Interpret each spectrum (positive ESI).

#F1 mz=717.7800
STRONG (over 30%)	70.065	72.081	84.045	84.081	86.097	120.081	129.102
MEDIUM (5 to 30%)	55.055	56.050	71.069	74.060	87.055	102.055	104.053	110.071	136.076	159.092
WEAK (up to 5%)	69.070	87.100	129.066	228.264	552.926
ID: Fragments with one fitting formula: 159.092 C10H11N2+, 136.076 C8H10NO+, 129.102 C6H13N2O+, 120.081 C8H10N+, 110.071 C5H8N3+, 102.055 C4H8NO2+, 87.055 C3H7N2O+, 86.097 C5H12N+, 84.081 C5H10N+, 84.045 C4H6NO+, 74.060 C3H8NO+, 72.081 C4H10N+, 70.065 C4H8N+, 56.050 C3H6N+, 55.055 C4H7+. Possible markers: 136.076 (tyrosine immonium), 120.081 (phenylalanine immonium), 110.071 (histidine immonium). Retention time: 5.2 min.

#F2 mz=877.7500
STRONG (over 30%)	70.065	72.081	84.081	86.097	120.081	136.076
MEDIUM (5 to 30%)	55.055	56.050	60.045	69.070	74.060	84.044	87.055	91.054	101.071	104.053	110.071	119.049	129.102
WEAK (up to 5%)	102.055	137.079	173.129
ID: Fragments with one fitting formula: 136.076 C8H10NO+, 129.102 C6H13N2O+, 120.081 C8H10N+, 110.071 C5H8N3+, 101.071 C4H9N2O+, 91.054 C7H7+, 87.055 C3H7N2O+, 86.097 C5H12N+, 84.081 C5H10N+, 84.044 C4H6NO+, 74.060 C3H8NO+, 72.081 C4H10N+, 70.065 C4H8N+, 69.070 C5H9+, 60.045 C2H6NO+, 56.050 C3H6N+, 55.055 C4H7+. Possible markers: 136.076 (tyrosine immonium), 120.081 (phenylalanine immonium), 110.071 (histidine immonium). Retention time: 5.5 min.

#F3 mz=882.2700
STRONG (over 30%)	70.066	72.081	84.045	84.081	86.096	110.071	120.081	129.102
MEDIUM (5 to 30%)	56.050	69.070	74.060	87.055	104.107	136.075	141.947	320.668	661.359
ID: Fragments with one fitting formula: 136.075 C8H10NO+, 129.102 C6H13N2O+, 120.081 C8H10N+, 110.071 C5H8N3+, 104.107 C5H14NO+, 87.055 C3H7N2O+, 86.096 C5H12N+, 84.081 C5H10N+, 84.045 C4H6NO+, 74.060 C3H8NO+, 72.081 C4H10N+, 70.066 C4H8N+, 69.070 C5H9+, 56.050 C3H6N+. Possible markers: 120.081 (phenylalanine immonium), 110.071 (histidine immonium), 86.096 (leucine or isoleucine immonium). Retention time: 6.0 min.

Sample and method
Organism: Mus musculus
Mass spectrometer: Q Exactive
Preparation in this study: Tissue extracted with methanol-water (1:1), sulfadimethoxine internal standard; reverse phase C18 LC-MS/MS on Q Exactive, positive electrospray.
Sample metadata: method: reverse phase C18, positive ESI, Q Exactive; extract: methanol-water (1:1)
Project: ABX 3D Mouse Plates 1-16
Tags: 3DMouse
Accession: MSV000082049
